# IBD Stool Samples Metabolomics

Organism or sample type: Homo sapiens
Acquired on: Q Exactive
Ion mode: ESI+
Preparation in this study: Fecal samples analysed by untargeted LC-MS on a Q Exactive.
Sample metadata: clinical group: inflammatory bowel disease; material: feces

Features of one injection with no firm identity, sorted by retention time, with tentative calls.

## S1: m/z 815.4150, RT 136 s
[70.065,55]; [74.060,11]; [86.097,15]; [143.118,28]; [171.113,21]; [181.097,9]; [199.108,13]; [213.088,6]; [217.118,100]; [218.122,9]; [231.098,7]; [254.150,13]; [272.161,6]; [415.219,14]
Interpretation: Small ions: 171.113 C8H15N2O2+, 143.118 C7H15N2O+, 86.097 C5H12N+, 74.060 C3H8NO+, 70.065 C4H8N+.

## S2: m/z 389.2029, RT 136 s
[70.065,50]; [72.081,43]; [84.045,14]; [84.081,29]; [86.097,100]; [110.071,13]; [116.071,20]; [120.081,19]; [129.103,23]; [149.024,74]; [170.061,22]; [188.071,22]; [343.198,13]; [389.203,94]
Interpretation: Mass differences fit CH2O2 to 343.198. Small ions: 129.103 C6H13N2O+, 120.081 C8H10N+, 116.071 C5H10NO2+, 110.071 C5H8N3+, 86.097 C5H12N+, 84.081 C5H10N+, 84.045 C4H6NO+, 72.081 C4H10N+, 70.065 C4H8N+.

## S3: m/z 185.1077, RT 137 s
[70.065,4] C4H8N+ (loss of C8H5N); [85.029,4]; [116.071,5]; [126.055,4]; [126.092,10]; [132.081,5] C9H10N+ (loss of C3H3N); [144.081,29] C10H10N+ (loss of C2H3N); [156.081,20] C11H10N+ (loss of CH3N); [158.097,11] C11H12N+ (loss of HCN); [168.081,100] C12H10N+ (loss of NH3); [169.084,13]; [170.084,5]; [170.096,5]; [185.108,84] C12H13N2+ (precursor)
Interpretation: Ion C12H13N2+, likely [M+H]+ of C12H12N2; structure open.
Chance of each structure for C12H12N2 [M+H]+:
  1-methylidene-2,3,4,9-tetrahydropyrido[3,4-b]indole, C=C1NCCc2c1[nH]c1ccccc21, p=0.21
  other, p=0.79

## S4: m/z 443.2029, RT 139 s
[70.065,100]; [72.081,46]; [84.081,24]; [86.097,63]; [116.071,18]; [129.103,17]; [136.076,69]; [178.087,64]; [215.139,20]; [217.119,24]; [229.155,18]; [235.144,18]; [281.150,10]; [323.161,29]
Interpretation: Mass differences fit C6H10O5 to 281.150. Formula candidates: C20H31N2O9+ (100% of fragment height). If C20H31N2O9+: main product ions: 323.161 C16H23N2O5+, 281.150 C14H21N2O4+, 235.144 C13H19N2O2+, 229.155 C11H21N2O3+, 217.119 C9H17N2O4+, 215.139 C10H19N2O3+, 178.087 C10H12NO2+, 136.076 C8H10NO+, 129.103 C6H13N2O+, 116.071 C5H10NO2+, 86.097 C5H12N+, 84.081 C5H10N+, 72.081 C4H10N+, 70.065 C4H8N+.

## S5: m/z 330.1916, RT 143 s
[60.081,11] C3H10N+; [72.081,100] C4H10N+; [85.029,34] C4H5O2+; [86.097,22] C5H12N+; [123.081,28] C8H11O+; [136.076,53] C8H10NO+ (loss of C8H18O5); [137.079,13]; [151.076,30] C9H11O2+ (loss of C7H17NO4); [154.123,7] C9H16NO+ (loss of C7H12O5); [171.149,65]; [172.133,20] C9H18NO2+ (loss of C7H10O4); [185.165,11]; [199.145,25]; [330.191,44] C16H28NO6+ (precursor)
Interpretation: Ion C16H28NO6+, likely [M+H]+ of C16H27NO6; structure open. Likely class: Fatty Acyls. This scan alone may not settle the call.

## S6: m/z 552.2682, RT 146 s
[70.065,47] C4H8N+; [72.081,100] C4H10N+; [84.045,10] C4H6NO+; [84.081,23] C5H10N+; [86.097,44] C5H12N+; [116.071,28] C5H10NO2+; [120.045,21] C7H6NO+; [120.081,16] C8H10N+; [129.102,15] C6H13N2O+; [136.076,25] C8H10NO+; [177.066,9] C9H9N2O2+; [292.129,9] C14H18N3O4+; [320.124,45] C15H18N3O5+; [391.198,13] C19H27N4O5+ (loss of C6H11NO4)
Interpretation: Ion formula probably C25H38N5O9+. This scan alone may not settle the call.
Chance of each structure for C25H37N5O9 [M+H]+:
  CC(O)C(NC(=O)C(NC(=O)C1CCCN1C(=O)C(Cc1ccccc1)NC(=O)C(N)CO)C(C)O)C(=O)O (in silico), p=0.12
  other, p=0.88

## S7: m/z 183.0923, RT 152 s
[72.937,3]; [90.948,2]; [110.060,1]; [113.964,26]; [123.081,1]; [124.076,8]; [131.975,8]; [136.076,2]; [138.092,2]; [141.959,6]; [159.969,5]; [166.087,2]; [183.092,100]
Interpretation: No confident match or formula.

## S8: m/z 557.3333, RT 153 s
[70.065,32] C4H8N+; [72.081,9] C4H10N+; [84.081,7] C5H10N+; [86.097,34] C5H12N+; [116.071,11] C5H10NO2+; [120.081,100] C8H10N+; [121.084,9]; [129.103,7] C6H13N2O+; [132.102,5] C6H14NO2+; [203.103,6] C8H15N2O4+; [215.139,6] C10H19N2O3+; [229.155,6] C11H21N2O3+; [279.171,33] C15H23N2O3+; [280.175,5]
Interpretation: Ion formula probably C30H45N4O6+.
Chance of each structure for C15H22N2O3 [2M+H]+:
  H-Leu-Phe-OH, CC(C)CC(N)C(=O)NC(Cc1ccccc1)C(=O)O, p=0.30
  H-Phe-Leu-OH, CC(C)CC(NC(=O)C(N)Cc1ccccc1)C(=O)O, p=0.12
  H-Ile-Phe, CCC(C)C(N)C(=O)NC(Cc1ccccc1)C(=O)O, p=0.08
  Phenylalanylisoleucine, CCC(C)C(NC(=O)C(N)Cc1ccccc1)C(=O)O, p=0.07
  other, p=0.43

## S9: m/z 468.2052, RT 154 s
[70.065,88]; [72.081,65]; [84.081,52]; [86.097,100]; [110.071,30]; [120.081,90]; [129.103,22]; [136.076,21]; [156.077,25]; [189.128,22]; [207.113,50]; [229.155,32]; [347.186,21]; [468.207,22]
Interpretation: Small ions: 156.077 C6H10N3O2+, 136.076 C8H10NO+, 129.103 C6H13N2O+, 120.081 C8H10N+, 110.071 C5H8N3+, 86.097 C5H12N+, 84.081 C5H10N+, 72.081 C4H10N+, 70.065 C4H8N+. Formula candidates: C26H31ClN3O3+ (96% of fragment height).

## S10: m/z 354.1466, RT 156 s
[70.065,89] C4H8N+; [84.081,64] C5H10N+; [86.097,64] C5H12N+; [88.076,78] C4H10NO+; [107.049,57] C7H7O+; [120.081,49] C8H10N+; [124.076,67] C7H10NO+; [130.066,77] C9H8N+; [150.055,100] C8H8NO2+; [152.071,94] C8H10NO2+; [209.154,51]; [214.108,57]; [225.087,58] C10H13N2O4+ (loss of C9H7N); [281.129,58] C17H17N2O2+ (loss of C2H3NO2)
Interpretation: Ion C19H20N3O4+, likely [M+H]+ of C19H19N3O4; structure open.
Chance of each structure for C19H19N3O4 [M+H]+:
  Cc1ncc(CO)c(C2NC(C(=O)O)Cc3c2[nH]c2ccccc32)c1O, p=0.36
  Cc1ncc(CO)c(C=NC(Cc2c[nH]c3ccccc23)C(=O)O)c1O, p=0.09
  O=C(O)C1=CC(=CC=NC(Cc2c[nH]c3ccccc23)C(=O)O)CCN1, p=0.07
  other, p=0.48

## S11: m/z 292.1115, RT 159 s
[70.065,7] C4H8N+; [72.081,7] C4H10N+; [73.029,14] C3H5O2+; [84.081,6] C5H10N+; [86.097,10] C5H12N+; [90.037,5] C3H8NS+; [114.092,13] C6H12NO+ (loss of C8H6N2OS); [119.016,100] C4H7O2S+ (loss of C10H11N3); [130.066,31] C9H8N+ (loss of C5H10N2O2S); [136.043,5] C4H10NO2S+ (loss of C10H8N2); [166.087,7] C9H12NO2+ (loss of C5H6N2S); [174.103,76] C10H12N3+ (loss of C4H6O2S); [175.106,11]; [292.112,75] C14H18N3O2S+ (precursor)
Interpretation: Ion C14H18N3O2S+, likely [M+H]+ of C14H17N3O2S; structure open.

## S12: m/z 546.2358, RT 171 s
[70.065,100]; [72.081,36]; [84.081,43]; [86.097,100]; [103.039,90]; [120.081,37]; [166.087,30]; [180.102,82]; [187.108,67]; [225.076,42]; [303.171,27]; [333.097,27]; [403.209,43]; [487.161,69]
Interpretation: Small ions: 120.081 C8H10N+, 103.039 C4H7O3+, 86.097 C5H12N+, 84.081 C5H10N+, 72.081 C4H10N+, 70.065 C4H8N+.

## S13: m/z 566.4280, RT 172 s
[70.065,42] C4H8N+; [86.097,33] C5H12N+; [96.081,29] C6H10N+; [113.108,15] C6H13N2+; [114.092,100] C6H12NO+; [120.081,17] C8H10N+; [180.102,15] C10H14NO2+; [209.165,66] C12H21N2O+; [226.192,25] C12H24N3O+; [228.160,33] C12H22NO3+; [322.249,34] C18H32N3O2+; [435.333,21] C24H43N4O3+ (loss of C6H13NO2); [548.419,18] C30H54N5O4+ (loss of H2O); [566.428,41] C30H56N5O5+ (precursor)
Interpretation: Ion formula probably C30H56N5O5+.
Chance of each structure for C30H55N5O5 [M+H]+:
  O=C1CCCCCNC(=O)CCCCCNC(=O)CCCCCNC(=O)CCCCCNC(=O)CCCCCN1, p=0.48
  other, p=0.52

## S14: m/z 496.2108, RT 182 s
[70.065,4]; [124.076,13] C7H10NO+; [180.102,100] C10H14NO2+; [181.106,11]; [303.171,35] C17H23N2O3+ (loss of C6H11NO4S); [304.174,6]
Interpretation: Ion formula probably C23H34N3O7S+. Another ion of the same compound would help confirm this.

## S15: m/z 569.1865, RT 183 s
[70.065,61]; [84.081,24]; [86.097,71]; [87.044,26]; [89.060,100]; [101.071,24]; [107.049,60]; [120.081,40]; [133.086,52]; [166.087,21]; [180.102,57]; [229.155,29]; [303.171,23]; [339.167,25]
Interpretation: Small ions: 133.086 C6H13O3+, 120.081 C8H10N+, 107.049 C7H7O+, 101.071 C4H9N2O+, 89.060 C4H9O2+, 87.044 C4H7O2+, 86.097 C5H12N+, 84.081 C5H10N+, 70.065 C4H8N+.
